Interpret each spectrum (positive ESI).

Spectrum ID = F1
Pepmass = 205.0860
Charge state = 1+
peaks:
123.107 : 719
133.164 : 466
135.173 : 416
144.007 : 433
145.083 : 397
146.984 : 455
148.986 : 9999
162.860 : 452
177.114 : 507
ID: Tentative composition C12H13O3+. This scan alone may not settle the call. Much of the strong signal is not assigned to this ion. Eluted at 4.8 min.

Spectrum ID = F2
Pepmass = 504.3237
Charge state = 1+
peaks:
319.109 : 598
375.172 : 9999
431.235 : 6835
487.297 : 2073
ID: Mass differences fit NH3 to 487.297. Tentative composition C29H47NO4P+. Eluted at 5.3 min.
Ranked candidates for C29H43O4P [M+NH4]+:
- CC(C)(C)c1cc2c(c(C(C)(C)C)c1)OP(=O)(O)Oc1c(cc(C(C)(C)C)cc1C(C)(C)C)C2, p=47%
- something else, p=53%

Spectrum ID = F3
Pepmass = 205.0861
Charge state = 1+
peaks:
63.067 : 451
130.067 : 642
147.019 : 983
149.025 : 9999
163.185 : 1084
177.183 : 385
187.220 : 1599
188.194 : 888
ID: Tentative composition C12H13O3+. This scan alone may not settle the call. Much of the strong signal is not assigned to this ion. Eluted at 4.6 min.

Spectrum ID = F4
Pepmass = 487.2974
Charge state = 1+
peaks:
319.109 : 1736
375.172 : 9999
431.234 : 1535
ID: Mass differences fit C4H8 to 431.234. Fragment formulas: 375.172 C21H28O4P+, 319.109 C17H20O4P+. [M+H]+ of C29H43O4P; best candidate, uncertain: CC(C)(C)c1cc2c(c(C(C)(C)C)c1)OP(=O)(O)Oc1c(cc(C(C)(C)C)cc1C(C)(C)C)C2. Class: Organic phosphoric acids and derivatives. Eluted at 5.2 min.
Ranked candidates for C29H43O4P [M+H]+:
- CC(C)(C)c1cc2c(c(C(C)(C)C)c1)OP(=O)(O)Oc1c(cc(C(C)(C)C)cc1C(C)(C)C)C2, p=53%
- CC(C)(C)c1ccc2c(C(C)(C)C)c1Cc1c(C(C)(C)C)ccc(c1C(C)(C)C)OP(=O)(O)O2, p=4%
- COP1(=O)Oc2c(cc(C(C)(C)C)cc2C(C)(C)C)-c2cc(C(C)(C)C)cc(C(C)(C)C)c2O1, p=4%
- CC(C)(C)c1cc2c(c(C(C)(C)C)c1)Cc1c(cc(C(C)(C)C)cc1C(C)(C)C)OP(=O)(O)O2, p=4%
- something else, p=35%

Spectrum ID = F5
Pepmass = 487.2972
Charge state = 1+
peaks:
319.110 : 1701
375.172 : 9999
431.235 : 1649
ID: Mass differences fit C4H8 to 431.235. [M+H]+ of C29H43O4P; best candidate, uncertain: CC(C)(C)c1cc2c(c(C(C)(C)C)c1)OP(=O)(O)Oc1c(cc(C(C)(C)C)cc1C(C)(C)C)C2. Class: Organic phosphoric acids and derivatives. Eluted at 5.3 min.
Ranked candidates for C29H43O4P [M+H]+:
- CC(C)(C)c1cc2c(c(C(C)(C)C)c1)OP(=O)(O)Oc1c(cc(C(C)(C)C)cc1C(C)(C)C)C2, p=53%
- CC(C)(C)c1ccc2c(C(C)(C)C)c1Cc1c(C(C)(C)C)ccc(c1C(C)(C)C)OP(=O)(O)O2, p=4%
- COP1(=O)Oc2c(cc(C(C)(C)C)cc2C(C)(C)C)-c2cc(C(C)(C)C)cc(C(C)(C)C)c2O1, p=4%
- CC(C)(C)c1cc2c(c(C(C)(C)C)c1)Cc1c(cc(C(C)(C)C)cc1C(C)(C)C)OP(=O)(O)O2, p=4%
- something else, p=35%

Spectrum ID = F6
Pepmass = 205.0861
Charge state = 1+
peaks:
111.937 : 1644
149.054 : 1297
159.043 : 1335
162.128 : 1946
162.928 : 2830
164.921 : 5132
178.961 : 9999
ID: Likely inorganic or metal-containing ion. Eluted at 4.6 min.

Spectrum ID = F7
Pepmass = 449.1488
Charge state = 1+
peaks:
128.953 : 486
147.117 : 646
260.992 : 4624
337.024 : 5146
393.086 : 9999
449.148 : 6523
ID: Mass differences fit C4H8 to 393.086. Low-mass fragments fit 147.117 C11H15+. Ranked ion formulas (unconfirmed): C20H25N4O6S+ (73% of fragment height). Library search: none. Eluted at 5.2 min.

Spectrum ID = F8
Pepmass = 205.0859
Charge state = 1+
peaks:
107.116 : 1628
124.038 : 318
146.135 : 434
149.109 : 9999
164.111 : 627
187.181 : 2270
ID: Likely inorganic or metal-containing ion. This scan alone may not settle the call. Eluted at 4.2 min.

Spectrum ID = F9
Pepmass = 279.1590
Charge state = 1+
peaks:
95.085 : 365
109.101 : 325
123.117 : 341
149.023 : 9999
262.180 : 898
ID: Ion C16H23O4+, likely [M+H]+ of C16H22O4; structure open. Class: Benzene and substituted derivatives. Eluted at 4.7 min.
Ranked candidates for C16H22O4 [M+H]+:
- Dibutyl phthalate, CCCCOC(=O)c1ccccc1C(=O)OCCCC, p=30%
- Diisobutyl phthalate, CC(C)COC(=O)c1ccccc1C(=O)OCC(C)C, p=7%
- MEHP, CCCCC(CC)COC(=O)c1ccccc1C(=O)O, p=5%
- something else, p=58%

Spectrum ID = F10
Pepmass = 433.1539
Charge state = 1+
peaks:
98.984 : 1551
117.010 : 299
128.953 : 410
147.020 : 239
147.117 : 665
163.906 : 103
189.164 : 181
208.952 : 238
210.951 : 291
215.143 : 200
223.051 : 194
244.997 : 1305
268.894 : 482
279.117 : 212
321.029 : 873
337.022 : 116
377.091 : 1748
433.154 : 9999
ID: Mass differences fit C4H8 to 377.091. Low-mass fragments fit 147.117 C11H15+. No formula scored well. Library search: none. Eluted at 4.4 min.

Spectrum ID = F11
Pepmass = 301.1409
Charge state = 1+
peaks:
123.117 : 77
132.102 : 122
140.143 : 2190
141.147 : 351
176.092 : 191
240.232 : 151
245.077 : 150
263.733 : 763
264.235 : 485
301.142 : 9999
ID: Tentative composition C16H22NaO4+. This scan alone may not settle the call. Eluted at 4.8 min.

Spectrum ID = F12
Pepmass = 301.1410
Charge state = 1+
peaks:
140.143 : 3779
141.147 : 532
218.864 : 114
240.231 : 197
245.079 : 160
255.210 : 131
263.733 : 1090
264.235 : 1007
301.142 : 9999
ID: The ion is C16H22NaO4+. Another ion of the same compound would help confirm this. Eluted at 4.4 min.

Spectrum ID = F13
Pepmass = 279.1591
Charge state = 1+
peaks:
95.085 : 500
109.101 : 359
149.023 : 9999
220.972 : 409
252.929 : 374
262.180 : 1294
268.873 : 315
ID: Assigned ions: 149.023 C8H5O3+, 95.085 C7H11+. Ion C16H23O4+, likely [M+H]+ of C16H22O4; structure open. Class: Benzene and substituted derivatives. Eluted at 4.0 min.
Ranked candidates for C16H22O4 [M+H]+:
- Dibutyl phthalate, CCCCOC(=O)c1ccccc1C(=O)OCCCC, p=30%
- Diisobutyl phthalate, CC(C)COC(=O)c1ccccc1C(=O)OCC(C)C, p=7%
- MEHP, CCCCC(CC)COC(=O)c1ccccc1C(=O)O, p=5%
- something else, p=58%

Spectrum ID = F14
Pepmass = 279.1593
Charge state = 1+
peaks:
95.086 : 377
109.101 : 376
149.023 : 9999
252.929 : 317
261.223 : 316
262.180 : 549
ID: Ion C16H23O4+, likely [M+H]+ of C16H22O4; structure open. Class: Benzene and substituted derivatives. This scan alone may not settle the call. Eluted at 5.0 min.
Ranked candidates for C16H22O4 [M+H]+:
- Dibutyl phthalate, CCCCOC(=O)c1ccccc1C(=O)OCCCC, p=30%
- Diisobutyl phthalate, CC(C)COC(=O)c1ccccc1C(=O)OCC(C)C, p=10%
- MEHP, CCCCC(CC)COC(=O)c1ccccc1C(=O)O, p=7%
- Octyl hydrogen phthalate, CCCCCCCCOC(=O)c1ccccc1C(=O)O, p=5%
- something else, p=48%

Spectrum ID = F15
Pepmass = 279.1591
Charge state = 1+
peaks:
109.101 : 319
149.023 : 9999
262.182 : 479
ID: Ion C16H23O4+, likely [M+H]+ of C16H22O4; structure open. Class: Benzene and substituted derivatives. Eluted at 5.2 min.
Ranked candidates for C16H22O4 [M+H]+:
- Dibutyl phthalate, CCCCOC(=O)c1ccccc1C(=O)OCCCC, p=30%
- Diisobutyl phthalate, CC(C)COC(=O)c1ccccc1C(=O)OCC(C)C, p=7%
- MEHP, CCCCC(CC)COC(=O)c1ccccc1C(=O)O, p=5%
- something else, p=58%

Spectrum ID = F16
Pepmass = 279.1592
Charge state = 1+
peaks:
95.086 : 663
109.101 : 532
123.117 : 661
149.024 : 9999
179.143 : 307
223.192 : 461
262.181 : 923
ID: Fragment formulas: 149.024 C8H5O3+, 95.086 C7H11+. Ion C16H23O4+, likely [M+H]+ of C16H22O4; structure open. Eluted at 4.4 min.
Ranked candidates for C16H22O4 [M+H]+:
- Dibutyl phthalate, CCCCOC(=O)c1ccccc1C(=O)OCCCC, p=30%
- Diisobutyl phthalate, CC(C)COC(=O)c1ccccc1C(=O)OCC(C)C, p=7%
- MEHP, CCCCC(CC)COC(=O)c1ccccc1C(=O)O, p=5%
- something else, p=58%

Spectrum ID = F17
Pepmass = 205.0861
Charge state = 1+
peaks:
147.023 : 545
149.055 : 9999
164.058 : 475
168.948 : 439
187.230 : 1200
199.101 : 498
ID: Likely inorganic or metal-containing ion. This scan alone may not settle the call. Eluted at 4.4 min.

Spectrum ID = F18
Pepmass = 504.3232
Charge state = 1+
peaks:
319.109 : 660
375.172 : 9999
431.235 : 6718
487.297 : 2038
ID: Mass differences fit NH3 to 487.297. Tentative composition C29H47NO4P+. Eluted at 5.6 min.
Ranked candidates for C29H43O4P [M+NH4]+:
- CC(C)(C)c1cc2c(c(C(C)(C)C)c1)OP(=O)(O)Oc1c(cc(C(C)(C)C)cc1C(C)(C)C)C2, p=47%
- something else, p=53%

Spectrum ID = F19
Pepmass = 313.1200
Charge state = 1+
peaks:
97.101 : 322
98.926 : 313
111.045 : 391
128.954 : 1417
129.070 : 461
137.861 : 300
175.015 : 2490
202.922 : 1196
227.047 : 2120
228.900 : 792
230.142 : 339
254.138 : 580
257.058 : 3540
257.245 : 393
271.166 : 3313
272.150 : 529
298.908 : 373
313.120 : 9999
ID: Mass differences fit C4H8 to 257.058. Low-mass fragments fit 129.070 C10H9+, 111.045 C6H7O2+, 97.101 C7H13+. No formula scored well. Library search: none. Eluted at 5.0 min.

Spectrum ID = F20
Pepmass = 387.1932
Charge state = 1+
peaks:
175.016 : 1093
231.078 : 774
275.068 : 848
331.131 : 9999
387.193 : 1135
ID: Mass differences fit C4H8 to 331.131. Ranked ion formulas (unconfirmed): C19H32O6P+ (100% of fragment height). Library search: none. Eluted at 4.7 min.

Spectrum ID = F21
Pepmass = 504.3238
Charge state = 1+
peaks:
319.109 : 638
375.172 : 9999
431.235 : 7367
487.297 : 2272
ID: Mass differences fit NH3 to 487.297. Tentative composition C29H47NO4P+. Eluted at 5.5 min.
Ranked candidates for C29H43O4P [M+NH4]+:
- CC(C)(C)c1cc2c(c(C(C)(C)C)c1)OP(=O)(O)Oc1c(cc(C(C)(C)C)cc1C(C)(C)C)C2, p=47%
- something else, p=53%

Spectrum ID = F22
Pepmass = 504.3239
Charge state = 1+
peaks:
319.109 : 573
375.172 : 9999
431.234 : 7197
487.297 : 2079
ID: Mass differences fit NH3 to 487.297. Tentative composition C29H47NO4P+. Eluted at 5.1 min.
Ranked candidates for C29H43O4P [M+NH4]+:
- CC(C)(C)c1cc2c(c(C(C)(C)C)c1)OP(=O)(O)Oc1c(cc(C(C)(C)C)cc1C(C)(C)C)C2, p=47%
- something else, p=53%

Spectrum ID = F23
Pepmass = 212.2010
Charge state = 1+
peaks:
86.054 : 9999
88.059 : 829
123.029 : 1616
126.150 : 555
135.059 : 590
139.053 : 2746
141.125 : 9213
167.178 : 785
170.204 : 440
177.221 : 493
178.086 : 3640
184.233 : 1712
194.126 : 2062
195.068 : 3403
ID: Tentative composition C13H26NO+. This scan alone may not settle the call. Much of the strong signal is not assigned to this ion. Eluted at 4.3 min.

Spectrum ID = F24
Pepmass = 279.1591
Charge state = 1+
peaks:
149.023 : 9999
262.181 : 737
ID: Ion C16H23O4+, likely [M+H]+ of C16H22O4; structure open. Class: Benzene and substituted derivatives. Eluted at 5.5 min.
Ranked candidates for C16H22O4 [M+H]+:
- Dibutyl phthalate, CCCCOC(=O)c1ccccc1C(=O)OCCCC, p=27%
- Diisobutyl phthalate, CC(C)COC(=O)c1ccccc1C(=O)OCC(C)C, p=8%
- Octyl hydrogen phthalate, CCCCCCCCOC(=O)c1ccccc1C(=O)O, p=6%
- something else, p=59%

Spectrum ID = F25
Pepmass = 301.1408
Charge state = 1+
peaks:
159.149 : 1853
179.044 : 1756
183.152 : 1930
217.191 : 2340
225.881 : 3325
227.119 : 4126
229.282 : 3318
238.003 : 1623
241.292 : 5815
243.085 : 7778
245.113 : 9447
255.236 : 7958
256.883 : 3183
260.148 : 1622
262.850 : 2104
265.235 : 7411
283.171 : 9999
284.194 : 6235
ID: The ion is C16H22NaO4+. Another ion of the same compound would help confirm this. Much of the strong signal is not assigned to this ion. Eluted at 4.2 min.

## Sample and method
Source: Homo sapiens
Instrument: LTQ Orbitrap Velos
Study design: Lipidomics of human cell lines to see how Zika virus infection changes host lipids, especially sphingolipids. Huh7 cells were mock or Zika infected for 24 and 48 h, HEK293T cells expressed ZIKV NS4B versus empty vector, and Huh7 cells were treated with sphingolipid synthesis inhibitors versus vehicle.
Run details: strain: Huh7 cell line; material: cultured cells (lipid extract); time: 24 h post infection; treatment: mock infection; method: positive ion mode lipidomics, LC-MS/MS
Title: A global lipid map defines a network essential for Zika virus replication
